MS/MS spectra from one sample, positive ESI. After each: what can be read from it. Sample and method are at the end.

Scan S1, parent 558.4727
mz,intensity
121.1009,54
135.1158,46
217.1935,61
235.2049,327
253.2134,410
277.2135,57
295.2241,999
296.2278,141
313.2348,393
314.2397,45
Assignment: Ion formula probably C32H64NO6+. Estimated probability 0.56. Elutes at 15.9 min.
Peak assignments: 135.1158 C10H15+ | 217.1935 C16H25+ | 235.2049 C16H27O+ | 277.2135 C18H29O2+ | 295.2241 C18H31O3+ | 313.2348 C18H33O4+

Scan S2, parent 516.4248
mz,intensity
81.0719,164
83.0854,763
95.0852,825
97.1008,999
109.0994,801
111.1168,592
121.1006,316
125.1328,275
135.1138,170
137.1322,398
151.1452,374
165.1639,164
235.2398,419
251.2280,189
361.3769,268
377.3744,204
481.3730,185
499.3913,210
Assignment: Ion formula probably C29H58NO6+. Estimated probability 0.57. Elutes at 15.8 min.
Peak assignments: 83.0854 C6H11+ | 95.0852 C7H11+ | 97.1008 C7H13+ | 111.1168 C8H15+ | 125.1328 C9H17+ | 137.1322 C10H17+ | 165.1639 C12H21+ | 235.2398 C17H31+ | 377.3744 C26H49O+

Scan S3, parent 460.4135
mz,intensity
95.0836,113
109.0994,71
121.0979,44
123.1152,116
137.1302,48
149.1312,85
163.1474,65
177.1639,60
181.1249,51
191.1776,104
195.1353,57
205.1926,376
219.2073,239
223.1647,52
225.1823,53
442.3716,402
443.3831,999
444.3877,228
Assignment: The ion is C30H54NO2+. This scan alone may not settle the call. Elutes at 16.2 min.

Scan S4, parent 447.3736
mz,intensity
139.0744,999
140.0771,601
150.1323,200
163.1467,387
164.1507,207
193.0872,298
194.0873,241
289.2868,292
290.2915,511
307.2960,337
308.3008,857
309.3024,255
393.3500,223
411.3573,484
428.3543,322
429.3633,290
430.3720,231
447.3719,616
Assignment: Neutral losses: H2O to 429.3633. Fragments with one fitting formula: 163.1467 C12H19+. Elutes at 15.7 min.

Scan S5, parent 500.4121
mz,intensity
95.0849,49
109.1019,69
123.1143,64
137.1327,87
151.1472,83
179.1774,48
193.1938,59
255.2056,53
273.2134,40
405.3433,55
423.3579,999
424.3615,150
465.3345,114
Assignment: Ion formula probably C32H54NO3+. This scan alone may not settle the call. Estimated probability 0.71. Elutes at 16.0 min.
Peak assignments: 95.0849 C7H11+ | 137.1327 C10H17+ | 151.1472 C11H19+ | 193.1938 C14H25+ | 423.3579 C30H47O+ (C2H7NO2 lost)

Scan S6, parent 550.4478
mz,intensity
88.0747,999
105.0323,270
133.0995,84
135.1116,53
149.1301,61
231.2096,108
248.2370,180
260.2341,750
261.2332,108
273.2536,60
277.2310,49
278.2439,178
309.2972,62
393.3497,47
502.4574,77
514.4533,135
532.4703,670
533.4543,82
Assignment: Fragments with one fitting formula: 135.1116 C5H15N2O2+, 88.0747 C4H10NO+. Elutes at 15.7 min.

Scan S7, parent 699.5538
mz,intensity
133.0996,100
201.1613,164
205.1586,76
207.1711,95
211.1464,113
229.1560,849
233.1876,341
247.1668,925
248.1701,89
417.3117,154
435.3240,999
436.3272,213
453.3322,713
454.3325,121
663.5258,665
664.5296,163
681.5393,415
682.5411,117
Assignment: Neutral losses: H2O to 681.5393. Elutes at 16.2 min.

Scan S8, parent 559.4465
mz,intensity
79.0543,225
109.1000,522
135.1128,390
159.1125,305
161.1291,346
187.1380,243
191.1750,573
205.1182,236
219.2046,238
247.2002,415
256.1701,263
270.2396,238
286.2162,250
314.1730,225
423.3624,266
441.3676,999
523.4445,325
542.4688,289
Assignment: Fragments with one fitting formula: 109.1000 C8H13+, 79.0543 C6H7+. Tentative formulas, best first: C34H59N2O4+ 0.38. Elutes at 15.5 min.

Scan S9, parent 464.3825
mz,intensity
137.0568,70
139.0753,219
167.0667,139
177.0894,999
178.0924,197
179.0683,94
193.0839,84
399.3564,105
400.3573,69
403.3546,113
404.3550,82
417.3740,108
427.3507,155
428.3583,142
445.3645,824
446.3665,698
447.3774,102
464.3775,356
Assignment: Ion formula probably C29H51O4+. What was isolated is the M+1 isotope of that ion. Estimated probability 0.81. Elutes at 15.7 min.

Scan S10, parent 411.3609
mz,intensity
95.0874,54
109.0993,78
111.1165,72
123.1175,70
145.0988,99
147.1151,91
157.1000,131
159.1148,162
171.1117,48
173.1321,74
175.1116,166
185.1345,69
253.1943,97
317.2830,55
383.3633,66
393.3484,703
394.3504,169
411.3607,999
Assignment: The ion is C29H47O+. This scan alone may not settle the call. Estimated probability 0.94. Elutes at 16.5 min.
Peak assignments: 111.1165 C8H15+ | 157.1000 C12H13+ | 173.1321 C13H17+ | 175.1116 C12H15O+ | 253.1943 C19H25+ | 317.2830 C22H37O+ (C7H10 lost) | 383.3633 C28H47+ (CO lost) | 393.3484 C29H45+ (H2O lost) | 411.3607 precursor
Candidates for C29H46O [M+H]+, with the chance of each: CC1(C)CCC2CCC3(C)C(=CCC4C5(C)CCC(=O)C(C)(C)C5CCC43C)C2C1: 17% | CC1CCC2(C)CCC3(C)C(=CCC4C5(C)CCC(=O)C(C)C5CCC43C)C2C1C: 4% | something else: 79%

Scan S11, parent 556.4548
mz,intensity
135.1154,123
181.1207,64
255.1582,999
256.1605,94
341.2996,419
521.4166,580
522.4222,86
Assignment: Ion formula probably C32H62NO6+. Elutes at 15.8 min.
Peak assignments: 135.1154 C10H15+ | 181.1207 C11H17O2+ | 255.1582 C14H23O4+ | 521.4166 C32H57O5+ (H2O + NH3 lost)

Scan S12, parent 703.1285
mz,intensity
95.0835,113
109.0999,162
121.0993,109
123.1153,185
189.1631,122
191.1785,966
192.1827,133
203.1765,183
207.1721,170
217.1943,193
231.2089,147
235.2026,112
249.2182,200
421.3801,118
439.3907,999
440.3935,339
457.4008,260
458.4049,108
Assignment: Fragments with one fitting formula: 109.0999 C8H13+. Elutes at 15.6 min.

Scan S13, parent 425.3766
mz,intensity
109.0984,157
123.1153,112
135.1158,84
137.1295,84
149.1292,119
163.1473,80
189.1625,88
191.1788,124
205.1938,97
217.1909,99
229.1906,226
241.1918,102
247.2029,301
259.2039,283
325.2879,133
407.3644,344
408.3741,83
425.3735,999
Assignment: The ion is C30H49O+. Elutes at 16.3 min.

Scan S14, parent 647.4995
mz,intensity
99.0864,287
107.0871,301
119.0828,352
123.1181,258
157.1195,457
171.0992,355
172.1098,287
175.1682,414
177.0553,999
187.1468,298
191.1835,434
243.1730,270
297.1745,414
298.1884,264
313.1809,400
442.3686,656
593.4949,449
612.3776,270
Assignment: Unknown. Elutes at 16.5 min.

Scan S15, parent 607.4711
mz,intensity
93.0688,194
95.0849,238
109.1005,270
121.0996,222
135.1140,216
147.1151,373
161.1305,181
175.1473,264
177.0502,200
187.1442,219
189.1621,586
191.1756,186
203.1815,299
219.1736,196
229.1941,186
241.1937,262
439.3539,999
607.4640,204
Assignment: Ion formula probably C40H63O4+. Estimated probability 0.81. Elutes at 15.5 min.
Peak assignments: 93.0688 C7H9+ | 95.0849 C7H11+ | 109.1005 C8H13+ | 175.1473 C13H19+ | 189.1621 C14H21+ | 219.1736 C15H23O+ | 229.1941 C17H25+ | 241.1937 C18H25+ | 439.3539 C30H47O2+ | 607.4640 precursor

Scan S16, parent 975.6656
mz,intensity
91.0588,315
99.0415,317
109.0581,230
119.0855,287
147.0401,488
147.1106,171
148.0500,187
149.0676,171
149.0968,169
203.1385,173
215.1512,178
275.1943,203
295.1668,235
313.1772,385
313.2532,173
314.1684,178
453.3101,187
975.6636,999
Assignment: Fragments with one fitting formula: 119.0855 C9H11+. Elutes at 16.1 min.

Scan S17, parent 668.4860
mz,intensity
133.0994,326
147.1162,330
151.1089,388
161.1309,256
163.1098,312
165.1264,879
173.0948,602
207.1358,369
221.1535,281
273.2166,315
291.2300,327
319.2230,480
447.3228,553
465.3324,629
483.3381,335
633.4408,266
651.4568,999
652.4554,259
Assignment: Ion formula probably C41H66NO6+. Estimated probability 0.54. Elutes at 15.8 min.
Peak assignments: 147.1162 C11H15+ | 165.1264 C11H17O+ | 173.0948 C12H13O+ | 207.1358 C13H19O2+ | 221.1535 C14H21O2+ | 291.2300 C19H31O2+ | 447.3228 C31H43O2+ | 465.3324 C31H45O3+ | 651.4568 C41H63O6+ (NH3 lost) | 652.4554 C40H62NO6+ (CH4 lost)

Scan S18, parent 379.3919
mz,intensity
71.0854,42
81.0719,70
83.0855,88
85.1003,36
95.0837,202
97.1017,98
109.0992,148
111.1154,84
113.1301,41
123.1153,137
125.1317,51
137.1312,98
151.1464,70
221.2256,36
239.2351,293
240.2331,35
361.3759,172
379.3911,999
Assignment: Ion formula probably C26H51O+. Estimated probability 0.59. Elutes at 16.4 min.
Peak assignments: 71.0854 C5H11+ | 83.0855 C6H11+ | 85.1003 C6H13+ | 97.1017 C7H13+ | 111.1154 C8H15+ | 123.1153 C9H15+ | 125.1317 C9H17+ | 137.1312 C10H17+ | 151.1464 C11H19+ | 221.2256 C16H29+ | 239.2351 C16H31O+ | 379.3911 precursor

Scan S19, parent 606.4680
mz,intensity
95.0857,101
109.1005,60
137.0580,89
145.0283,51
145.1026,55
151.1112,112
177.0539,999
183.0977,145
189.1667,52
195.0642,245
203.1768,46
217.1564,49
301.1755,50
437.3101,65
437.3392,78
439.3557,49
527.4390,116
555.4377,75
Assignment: Fragments with one fitting formula: 151.1112 C10H15O+, 109.1005 C8H13+, 95.0857 C7H11+. Elutes at 16.5 min.

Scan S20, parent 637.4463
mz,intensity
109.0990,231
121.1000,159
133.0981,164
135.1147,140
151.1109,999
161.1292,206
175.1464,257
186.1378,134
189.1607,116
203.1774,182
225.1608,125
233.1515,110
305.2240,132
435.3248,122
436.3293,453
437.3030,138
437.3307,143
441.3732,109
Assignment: Ion formula probably C40H61O6+. Estimated probability 0.81. Elutes at 15.9 min.
Peak assignments: 151.1109 C10H15O+ | 175.1464 C13H19+ | 203.1774 C15H23+ | 233.1515 C15H21O2+ | 305.2240 C23H29+ | 435.3248 C30H43O2+ | 436.3293 C30H44O2+• | 437.3030 C29H41O3+ | 441.3732 C30H49O2+

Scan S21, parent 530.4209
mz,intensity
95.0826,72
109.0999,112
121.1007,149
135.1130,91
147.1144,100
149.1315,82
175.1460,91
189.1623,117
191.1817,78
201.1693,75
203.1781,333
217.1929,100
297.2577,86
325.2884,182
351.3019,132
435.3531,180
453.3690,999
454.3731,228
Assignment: Likely formula C33H52O4 ([M+NH4]+, ion C33H56NO4+). Estimated probability 0.73. Elutes at 16.0 min.
Peak assignments: 109.0999 C8H13+ | 189.1623 C14H21+ | 203.1781 C15H23+ | 217.1929 C16H25+ | 297.2577 C22H33+ | 325.2884 C24H37+ | 351.3019 C26H39+ | 453.3690 C31H49O2+ (C2H7NO2 lost)

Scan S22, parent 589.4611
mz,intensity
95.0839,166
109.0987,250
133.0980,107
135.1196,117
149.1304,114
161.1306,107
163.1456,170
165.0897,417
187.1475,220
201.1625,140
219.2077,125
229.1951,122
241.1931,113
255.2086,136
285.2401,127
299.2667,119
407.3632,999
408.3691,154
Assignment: Ion formula probably C40H61O3+. Estimated probability 0.54. Elutes at 15.7 min.
Peak assignments: 165.0897 C10H13O2+ | 187.1475 C14H19+ | 201.1625 C15H21+ | 229.1951 C17H25+ | 241.1931 C18H25+ | 255.2086 C19H27+ | 285.2401 C17H33O3+ | 407.3632 C30H47+

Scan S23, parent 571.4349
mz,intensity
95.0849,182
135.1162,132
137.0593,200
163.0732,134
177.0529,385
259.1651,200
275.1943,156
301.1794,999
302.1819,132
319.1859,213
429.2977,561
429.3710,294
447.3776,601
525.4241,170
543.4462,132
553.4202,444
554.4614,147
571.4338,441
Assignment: Fragments with one fitting formula: 135.1162 C10H15+, 95.0849 C7H11+. Elutes at 16.4 min.

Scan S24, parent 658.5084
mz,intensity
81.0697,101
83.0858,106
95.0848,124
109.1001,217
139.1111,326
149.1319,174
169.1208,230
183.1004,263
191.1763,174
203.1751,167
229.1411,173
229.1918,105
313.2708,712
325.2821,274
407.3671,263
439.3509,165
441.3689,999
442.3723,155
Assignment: Fragments with one fitting formula: 109.1001 C8H13+, 95.0848 C7H11+, 83.0858 C6H11+, 81.0697 C6H9+. Elutes at 16.3 min.

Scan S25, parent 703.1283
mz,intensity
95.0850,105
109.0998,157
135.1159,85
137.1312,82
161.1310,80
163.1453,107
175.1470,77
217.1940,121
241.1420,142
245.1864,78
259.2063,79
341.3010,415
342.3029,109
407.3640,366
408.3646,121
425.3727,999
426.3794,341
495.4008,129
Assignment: Fragments with one fitting formula: 137.1312 C10H17+, 135.1159 C10H15+, 109.0998 C8H13+, 95.0850 C7H11+. Elutes at 16.0 min.

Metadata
Organism or sample type: Euphorbia myrsinites
MS platform: Maxis II q-TOF
Preparation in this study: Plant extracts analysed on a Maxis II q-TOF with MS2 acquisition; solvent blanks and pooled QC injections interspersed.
Dataset: Various plant parts
Accession: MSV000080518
